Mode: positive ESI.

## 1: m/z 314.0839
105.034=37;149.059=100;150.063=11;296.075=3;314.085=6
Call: Ion formula probably C11H17NNaO8+. This ion alone may not settle the call. It comes off at 0.3 min.
Peaks:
  105.034: C7H5O+
  149.059: C9H9O2+
  314.085: precursor

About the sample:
Species: Homo sapiens
Mass spectrometer: maXis
Preparation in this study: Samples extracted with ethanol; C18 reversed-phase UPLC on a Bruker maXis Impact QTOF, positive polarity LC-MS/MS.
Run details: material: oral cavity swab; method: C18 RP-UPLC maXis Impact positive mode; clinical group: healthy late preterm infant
